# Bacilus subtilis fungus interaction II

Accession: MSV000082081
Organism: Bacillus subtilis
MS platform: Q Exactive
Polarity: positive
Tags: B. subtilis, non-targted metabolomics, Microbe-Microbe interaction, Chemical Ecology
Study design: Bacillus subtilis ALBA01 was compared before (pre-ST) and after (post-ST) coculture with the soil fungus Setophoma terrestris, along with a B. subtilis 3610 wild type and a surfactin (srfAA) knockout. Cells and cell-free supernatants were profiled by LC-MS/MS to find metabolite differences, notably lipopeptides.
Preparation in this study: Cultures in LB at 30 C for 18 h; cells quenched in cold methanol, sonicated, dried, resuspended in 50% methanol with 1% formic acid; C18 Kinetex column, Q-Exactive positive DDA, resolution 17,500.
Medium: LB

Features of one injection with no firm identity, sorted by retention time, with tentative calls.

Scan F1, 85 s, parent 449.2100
84.0811, 123 = C5H10N+
86.0971, 33
104.0530, 999 = C4H10NS+
110.0712, 29
116.0707, 618 = C5H10NO2+
129.1024, 117 = C6H13N2O+
130.0868, 156 = C6H12NO2+
138.0526, 40
141.0660, 107 = C6H9N2O2+
157.0976, 42 = C7H13N2O2+
175.1080, 174 = C7H15N2O3+
185.0923, 551 = C8H13N2O3+
199.1077, 33
203.1029, 208 = C8H15N2O4+
231.0985, 28
247.1112, 273 = C10H19N2O3S+
251.1370, 120
253.0794, 35
271.1114, 43 = C12H19N2O3S+
302.1833, 27
306.1049, 75
316.1322, 175 = C13H22N3O4S+
336.1563, 30
348.1901, 297
350.1333, 107
387.2381, 273 = C18H33N3O6+•
405.2119, 44
431.2266, 41
Annotation?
C18H33N4O7S+; most likely C18H32N4O7S as [M+H]+. No structure assigned. A better scan would help confirm this.
Structure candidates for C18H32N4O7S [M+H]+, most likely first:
- CSCCC(NC(=O)C(NC(=O)C(N)C(C)O)C(C)O)C(=O)N1CCCC1C(=O)O: 40%
- other: 60%

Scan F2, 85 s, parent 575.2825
84.0447, 57 = C4H6NO+
84.0810, 52 = C5H10N+
86.0966, 49 = C5H12N+
98.0602, 124 = C5H8NO+
101.0711, 66 = C4H9N2O+
106.0499, 48 = C3H8NO3+
115.0867, 143 = C5H11N2O+
120.0809, 800 = C8H10N+
126.0551, 138 = C6H8NO2+
129.1024, 105 = C6H13N2O+
195.1131, 68 = C10H15N2O2+
198.1239, 110 = C9H16N3O2+
216.0982, 155 = C8H14N3O4+
217.0836, 106 = C9H9N6O+
217.1340, 999 = C13H17N2O+
226.1190, 491 = C10H16N3O3+
234.1094, 86 = C8H16N3O5+
244.1273, 33
245.1289, 567 = C14H17N2O2+
313.1512, 61 = C13H21N4O5+
314.1330, 114 = C11H18N6O5+•
323.1717, 58
331.1613, 681 = C13H23N4O6+
342.1822, 22
428.2147, 760 = C18H30N5O7+
442.2440, 24
470.2407, 106 = C24H32N5O5+
575.2819, 559 = C27H39N6O8+ (precursor)
What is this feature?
[M+H]+ of C27H38N6O8; probably NC(=O)CCC(NC(=O)C1CCCN1C(=O)C1CCCN1C(=O)C(N)Cc1ccccc1)C(=O)NC(CO)C(=O)O or a near isomer. Class: Polypeptides.
Structure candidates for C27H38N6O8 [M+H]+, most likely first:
- NC(=O)CCC(NC(=O)C1CCCN1C(=O)C1CCCN1C(=O)C(N)Cc1ccccc1)C(=O)NC(CO)C(=O)O: 78%
- other: 22%

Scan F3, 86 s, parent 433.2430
138.0526, 146 = C5H9NNaO2+
140.0683, 11
150.0527, 13
235.1056, 59 = C10H16N2NaO3+
239.1368, 155 = C10H20N2NaO3+
318.1779, 8
334.1746, 8
336.1894, 369 = C15H27N3NaO4+ loss of C5H7NO
405.2493, 15 = C19H34N4NaO4+ loss of CO
433.2426, 999 = C20H34N4NaO5+ (precursor)
Identity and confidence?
[M+Na]+ of C20H34N4O5; a weak lead is CC(C)C(N)C(=O)NC(C(=O)N1CCCC1C(=O)N1CCCC1C(=O)O)C(C)C or something close to it.
Structure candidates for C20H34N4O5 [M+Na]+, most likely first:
- CC(C)C(N)C(=O)NC(C(=O)N1CCCC1C(=O)N1CCCC1C(=O)O)C(C)C: 67%
- other: 33%

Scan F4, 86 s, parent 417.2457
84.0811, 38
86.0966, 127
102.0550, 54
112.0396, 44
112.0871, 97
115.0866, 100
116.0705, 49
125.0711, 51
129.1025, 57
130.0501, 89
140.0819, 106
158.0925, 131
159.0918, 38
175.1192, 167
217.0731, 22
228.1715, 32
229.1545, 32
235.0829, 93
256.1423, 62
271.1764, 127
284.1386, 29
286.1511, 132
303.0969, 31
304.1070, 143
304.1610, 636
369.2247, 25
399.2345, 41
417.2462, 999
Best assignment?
Low-mass fragments fit 159.0918 C10H11N2+, 158.0925 C6H12N3O2+, 140.0819 C6H10N3O+, 130.0501 C5H8NO3+, 129.1025 C6H13N2O+, 125.0711 C6H9N2O+, 116.0705 C5H10NO2+, 115.0866 C5H11N2O+, 112.0396 C5H6NO2+, 102.0550 C4H8NO2+, 86.0966 C5H12N+, 84.0811 C5H10N+. Often a marker: 86.0966 (leucine or isoleucine immonium); isomers are possible. Candidate ion formulas, none certain: C17H33N6O6+ 0.31. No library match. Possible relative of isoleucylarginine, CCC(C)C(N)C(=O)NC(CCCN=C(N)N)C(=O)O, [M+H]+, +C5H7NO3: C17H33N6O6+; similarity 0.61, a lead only.

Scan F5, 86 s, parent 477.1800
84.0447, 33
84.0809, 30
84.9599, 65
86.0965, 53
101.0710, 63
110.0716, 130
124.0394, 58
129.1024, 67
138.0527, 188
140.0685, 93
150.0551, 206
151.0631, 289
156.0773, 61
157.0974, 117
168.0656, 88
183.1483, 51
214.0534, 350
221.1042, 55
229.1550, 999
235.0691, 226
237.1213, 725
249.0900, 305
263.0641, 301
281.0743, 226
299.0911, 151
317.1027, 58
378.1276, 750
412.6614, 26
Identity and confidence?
Low-mass fragments fit 157.0974 C7H13N2O2+, 101.0710 C4H9N2O+, 86.0965 C5H12N+. No confident formula. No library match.

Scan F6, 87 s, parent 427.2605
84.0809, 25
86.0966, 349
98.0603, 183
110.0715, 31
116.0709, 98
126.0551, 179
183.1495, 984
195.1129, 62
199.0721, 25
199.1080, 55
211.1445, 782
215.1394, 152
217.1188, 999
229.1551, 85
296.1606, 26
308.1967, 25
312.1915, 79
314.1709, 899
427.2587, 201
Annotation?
Low-mass fragments fit 116.0709 C5H10NO2+, 98.0603 C5H8NO+, 86.0966 C5H12N+. Often a marker: 86.0966 (leucine or isoleucine immonium); isomers are possible. Candidate ion formulas, none certain: C22H39N2O4S+ 0.18. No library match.

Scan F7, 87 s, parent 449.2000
84.0811, 66 = C5H10N+
86.0967, 67 = C5H12N+
104.0530, 999
110.0714, 49 = C5H8N3+
112.0763, 25
116.0708, 492 = C5H10NO2+
129.1025, 80 = C6H13N2O+
130.0864, 171 = C6H12NO2+
138.0527, 90 = C5H9NNaO2+
141.0663, 119 = C6H9N2O2+
157.0969, 95 = C7H13N2O2+
175.1080, 121 = C7H15N2O3+
185.0923, 469 = C8H13N2O3+
196.1077, 24
203.1028, 217 = C8H15N2O4+
237.1214, 26
244.1114, 54 = C18H14N+
247.1112, 326
251.1360, 104
253.0802, 57 = C9H14N2NaO5+
271.1114, 52
306.1062, 97 = C12H17N3NaO5+
316.1329, 242
348.1895, 168 = C16H27N3NaO4+
350.1332, 275
352.1870, 28
387.2374, 242
431.2263, 65
Annotation?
C19H30N4NaO7+; most likely C19H30N4O7 as [M+Na]+. No structure assigned. A better scan would help confirm this.
Structure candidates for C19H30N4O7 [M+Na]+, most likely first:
- CC(C)C(NC(=O)C1CCCN1C(=O)C(NC(=O)C1CCC(=O)N1)C(C)O)C(=O)O (in silico): 12%
- other: 88%

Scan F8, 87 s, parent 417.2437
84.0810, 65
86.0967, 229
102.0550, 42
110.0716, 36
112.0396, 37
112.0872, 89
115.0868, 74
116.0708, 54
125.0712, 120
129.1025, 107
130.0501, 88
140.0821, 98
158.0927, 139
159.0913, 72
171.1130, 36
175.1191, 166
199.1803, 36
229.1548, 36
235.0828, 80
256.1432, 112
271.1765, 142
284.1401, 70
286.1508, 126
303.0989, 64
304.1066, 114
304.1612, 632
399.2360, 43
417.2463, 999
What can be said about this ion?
Low-mass fragments fit 159.0913 C10H11N2+, 130.0501 C5H8NO3+, 129.1025 C6H13N2O+, 125.0712 C6H9N2O+, 116.0708 C5H10NO2+, 115.0868 C5H11N2O+, 112.0396 C5H6NO2+, 102.0550 C4H8NO2+, 86.0967 C5H12N+, 84.0810 C5H10N+. Often a marker: 86.0967 (leucine or isoleucine immonium); isomers are possible. No confident formula. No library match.

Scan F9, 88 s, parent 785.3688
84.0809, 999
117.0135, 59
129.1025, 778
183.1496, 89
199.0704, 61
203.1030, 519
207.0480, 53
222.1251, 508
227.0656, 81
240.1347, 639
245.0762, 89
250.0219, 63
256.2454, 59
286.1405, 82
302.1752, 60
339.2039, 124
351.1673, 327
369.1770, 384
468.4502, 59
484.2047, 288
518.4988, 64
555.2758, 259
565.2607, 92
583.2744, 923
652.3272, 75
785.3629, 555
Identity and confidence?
Low-mass fragments fit 129.1025 C6H13N2O+, 84.0809 C5H10N+. Often a marker: 84.0809 (lysine or pipecolate immonium); isomers are possible. No confident formula. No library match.

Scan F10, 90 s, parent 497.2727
86.0966, 73 = C5H12N+
127.0867, 205 = C6H11N2O+
133.0609, 76 = C4H9N2O3+
155.0817, 262 = C7H11N2O2+
213.0872, 120 = C9H13N2O4+
230.1139, 999 = C9H16N3O4+
240.1707, 33
268.1655, 27
327.1664, 24
497.2723, 39 = C22H37N6O7+ (precursor)
What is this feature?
[M+H]+ of C22H36N6O7; a weak lead is CCC(C)C(NC(=O)C1CCCN1C(=O)CN)C(=O)N1CCCC1C(=O)NC(CC(N)=O)C(=O)O or something close to it. Class: Polypeptides.
Structure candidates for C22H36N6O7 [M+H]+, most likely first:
- CCC(C)C(NC(=O)C1CCCN1C(=O)CN)C(=O)N1CCCC1C(=O)NC(CC(N)=O)C(=O)O: 30%
- CC(C)CC(NC(=O)C1CCCN1C(=O)CN)C(=O)N1CCCC1C(=O)NC(CC(N)=O)C(=O)O (in silico): 10%
- other: 60%

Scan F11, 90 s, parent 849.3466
84.0448, 286 = C4H6NO+
86.0967, 570 = C5H12N+
101.0711, 130 = C4H9N2O+
102.0548, 195 = C4H8NO2+
131.1182, 144 = C6H15N2O+
134.0450, 185 = C4H8NO4+
140.0710, 197 = C7H10NO2+
168.0658, 134 = C8H10NO3+
185.0921, 137 = C8H13N2O3+
197.1279, 209 = C10H17N2O2+
203.1028, 589 = C8H15N2O4+
213.0876, 117
217.0821, 216 = C8H13N2O5+
227.0670, 233
231.0983, 357
242.1499, 244 = C11H20N3O3+
243.1346, 114
244.0931, 564
245.0771, 999
262.1035, 336
298.1394, 112 = C13H20N3O5+
328.1143, 152
346.1254, 376
358.1616, 222
375.1873, 125
475.1672, 240
570.2412, 154
588.2502, 130
Identity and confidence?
C33H53N8O18+; most likely C33H52N8O18 as [M+H]+. No structure assigned.

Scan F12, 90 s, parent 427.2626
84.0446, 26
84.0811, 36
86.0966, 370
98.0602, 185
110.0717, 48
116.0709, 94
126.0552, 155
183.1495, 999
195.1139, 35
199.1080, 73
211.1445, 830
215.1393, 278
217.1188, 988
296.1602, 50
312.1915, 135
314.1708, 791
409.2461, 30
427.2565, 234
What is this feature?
Low-mass fragments fit 126.0552 C6H8NO2+, 116.0709 C5H10NO2+, 98.0602 C5H8NO+, 86.0966 C5H12N+. Often a marker: 86.0966 (leucine or isoleucine immonium); isomers are possible. Candidate ion formulas, none certain: C22H39N2O4S+ 0.35. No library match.

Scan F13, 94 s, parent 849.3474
84.0446, 230 = C4H6NO+
86.0965, 656 = C5H12N+
101.0712, 147 = C4H9N2O+
102.0550, 205 = C4H8NO2+
131.1179, 159 = C6H15N2O+
134.0448, 130 = C4H8NO4+
140.0708, 163 = C7H10NO2+
168.0657, 149 = C8H10NO3+
197.1289, 199 = C10H17N2O2+
203.1029, 483 = C8H15N2O4+
217.0823, 170
225.1237, 153 = C11H17N2O3+
227.0667, 243
231.0971, 386 = C9H15N2O5+
242.1507, 230 = C11H20N3O3+
243.1342, 79
244.0929, 368 = C9H14N3O5+
245.0772, 999
262.1034, 247 = C9H16N3O6+
328.1146, 137
346.1245, 410
358.1607, 276
375.1873, 74
457.1576, 78
475.1654, 310
570.2402, 171
588.2499, 163
849.3538, 80 = C33H53N8O18+ (precursor)
Annotation?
C33H53N8O18+; most likely C33H52N8O18 as [M+H]+. No structure assigned.

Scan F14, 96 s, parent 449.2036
84.0812, 83 = C5H10N+
86.0966, 91 = C5H12N+
104.0530, 999
110.0713, 55 = C5H8N3+
116.0708, 470 = C5H10NO2+
129.1025, 61 = C6H13N2O+
130.0864, 138 = C6H12NO2+
138.0531, 76 = C5H9NNaO2+
141.0660, 95 = C6H9N2O2+
157.0976, 85 = C7H13N2O2+
175.1078, 134 = C7H15N2O3+
185.0923, 484 = C8H13N2O3+
203.1031, 241 = C8H15N2O4+
209.0531, 20
237.1212, 55 = C10H18N2NaO3+
244.1121, 37
247.1115, 295
251.1366, 23
253.0794, 125
271.1112, 66
272.1068, 23
306.1058, 200 = C12H17N3NaO5+
316.1328, 209
348.1898, 58 = C16H27N3NaO4+
350.1327, 410 = C14H21N3NaO6+ loss of C5H9NO
352.1859, 44
387.2376, 62
405.1700, 22
Annotation?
C19H30N4NaO7+; most likely C19H30N4O7 as [M+Na]+. No structure assigned. A better scan would help confirm this.
Structure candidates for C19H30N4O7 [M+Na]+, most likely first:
- CC(C)C(NC(=O)C1CCCN1C(=O)C(NC(=O)C1CCC(=O)N1)C(C)O)C(=O)O (in silico): 12%
- other: 88%

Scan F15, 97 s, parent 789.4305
86.0966, 71 = C5H12N+
98.0600, 23
110.0714, 885 = C5H8N3+
123.0554, 24
126.0557, 31
129.1021, 23
155.0930, 578 = C6H11N4O+
183.1494, 66 = C10H19N2O+
195.1132, 59 = C10H15N2O2+
209.0931, 28
211.1442, 66 = C11H19N2O2+
217.1188, 513
220.1196, 69 = C10H14N5O+
221.1037, 90 = C10H13N4O2+
226.1194, 22
229.1180, 24
235.1185, 21
248.1147, 97 = C11H14N5O2+
249.0986, 360 = C11H13N4O3+
256.2097, 20
266.1250, 612
314.1709, 999
322.1764, 78
328.1399, 26
339.2043, 69
476.2626, 314
524.3107, 145
789.4309, 466 = C36H57N10O10+ (precursor)
Which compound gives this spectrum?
Tentative composition C36H57N10O10+.
Structure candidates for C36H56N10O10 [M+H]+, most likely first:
- CC(C)CC(NC(=O)C1CCCN1C(=O)C(CCC(N)=O)NC(=O)C(N)Cc1cnc[nH]1)C(=O)N1CCCC1C(=O)N1CCCC1C(=O)NC(C(=O)O)C(C)O (in silico): 8%
- CCC(C)C(NC(=O)C1CCCN1C(=O)C(CCC(N)=O)NC(=O)C(N)Cc1cnc[nH]1)C(=O)N1CCCC1C(=O)N1CCCC1C(=O)NC(C(=O)O)C(C)O (in silico): 3%
- other: 89%

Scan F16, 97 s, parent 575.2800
84.0445, 40 = C4H6NO+
84.0809, 44 = C5H10N+
86.0967, 87 = C5H12N+
98.0602, 143 = C5H8NO+
101.0709, 80 = C4H9N2O+
115.0869, 143 = C5H11N2O+
120.0810, 939 = C8H10N+
126.0551, 150 = C6H8NO2+
129.1026, 81 = C6H13N2O+
195.1124, 87 = C10H15N2O2+
198.1238, 94 = C9H16N3O2+
199.0716, 40
216.0985, 213 = C8H14N3O4+
217.0827, 126
217.1341, 999 = C13H17N2O+
226.1193, 486 = C10H16N3O3+
234.1091, 96 = C8H16N3O5+
244.1285, 43 = C10H18N3O4+
245.1288, 584 = C14H17N2O2+
313.1509, 66 = C13H21N4O5+
314.1342, 140 = C13H20N3O6+
323.1711, 63
331.1616, 683 = C13H23N4O6+
341.1823, 57 = C15H25N4O5+
342.1835, 62
428.2149, 795 = C18H30N5O7+
470.2406, 108 = C24H32N5O5+
575.2826, 645 = C27H39N6O8+ (precursor)
What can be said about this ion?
[M+H]+ of C27H38N6O8; probably NC(=O)CCC(NC(=O)C1CCCN1C(=O)C1CCCN1C(=O)C(N)Cc1ccccc1)C(=O)NC(CO)C(=O)O or a near isomer. Class: Polypeptides.
Structure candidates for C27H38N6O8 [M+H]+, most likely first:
- NC(=O)CCC(NC(=O)C1CCCN1C(=O)C1CCCN1C(=O)C(N)Cc1ccccc1)C(=O)NC(CO)C(=O)O: 78%
- other: 22%

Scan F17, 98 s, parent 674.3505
84.0812, 18
86.0966, 15
129.1026, 60 = C6H13N2O+
130.0504, 16
147.0766, 161 = C5H11N2O3+
171.1137, 21
227.1036, 56
233.1286, 92 = C13H17N2O2+
244.1295, 756
261.1238, 23
274.1514, 19
333.1891, 152
343.1756, 42
458.2394, 43
476.2482, 40
504.2458, 83
555.2919, 78
556.2704, 70
573.3049, 114 = C28H41N6O7+
594.3389, 44
595.3227, 16
612.3500, 187 = C29H47N7NaO6+ loss of CH2O3
613.2918, 19
656.3380, 280 = C30H47N7NaO8+ loss of H2O
657.3234, 248 = C30H46N6NaO9+ loss of NH3
674.3499, 999 = C30H49N7NaO9+ (precursor)
Which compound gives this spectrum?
C30H49N7NaO9+; most likely C30H49N7O9 as [M+Na]+. No structure assigned. Class: Polypeptides. Another ion of the same compound would help confirm this.

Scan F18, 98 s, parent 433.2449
84.0810, 16 = C5H10N+
86.0967, 24 = C5H12N+
110.0712, 16 = C5H8N3+
116.0707, 15 = C5H10NO2+
127.0868, 69 = C6H11N2O+
129.1026, 19 = C6H13N2O+
136.0759, 32 = C8H10NO+
138.0527, 119 = C5H9NNaO2+
155.0819, 75 = C7H11N2O2+
235.1051, 49
237.1215, 18 = C10H18N2NaO3+
239.1371, 106 = C10H20N2NaO3+
253.1667, 6
318.1456, 25
334.1741, 35 = C15H25N3NaO4+ loss of C5H9NO
336.1895, 302 = C15H27N3NaO4+ loss of C5H7NO
392.1148, 11
405.2513, 6
433.2431, 999 = C20H34N4NaO5+ (precursor)
Best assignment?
[M+Na]+ of C20H34N4O5; a weak lead is CC(C)C(N)C(=O)NC(C(=O)N1CCCC1C(=O)N1CCCC1C(=O)O)C(C)C or something close to it. Class: Polypeptides.
Structure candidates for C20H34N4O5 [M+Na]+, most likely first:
- CC(C)C(N)C(=O)NC(C(=O)N1CCCC1C(=O)N1CCCC1C(=O)O)C(C)C: 63%
- other: 37%

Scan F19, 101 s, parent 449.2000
84.0808, 31 = C5H10N+
86.0966, 76 = C5H12N+
104.0530, 83
106.0486, 18
110.0713, 36 = C5H8N3+
116.0709, 39 = C5H10NO2+
129.1025, 42 = C6H13N2O+
138.0528, 48 = C5H9NNaO2+
183.1485, 22 = C10H19N2O+
185.0924, 31 = C8H13N2O3+
203.1015, 28 = C6H16N2NaO4+
209.0529, 24
235.0686, 22
237.1216, 53 = C10H18N2NaO3+
245.1115, 11
247.1101, 29
253.0797, 96 = C9H14N2NaO5+
279.1324, 21 = C12H20N2NaO4+
288.0941, 15
306.1059, 169 = C12H17N3NaO5+
316.1317, 18
332.1199, 18
348.1878, 19
350.1328, 473 = C14H21N3NaO6+ loss of C5H9NO
405.1720, 41
449.1992, 999 = C19H30N4NaO7+ (precursor)
What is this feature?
C19H30N4NaO7+; most likely C19H30N4O7 as [M+Na]+. No structure assigned. A better scan would help confirm this.
Structure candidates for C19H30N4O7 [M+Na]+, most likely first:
- CC(C)C(NC(=O)C1CCCN1C(=O)C(NC(=O)C1CCC(=O)N1)C(C)O)C(=O)O (in silico): 12%
- other: 88%
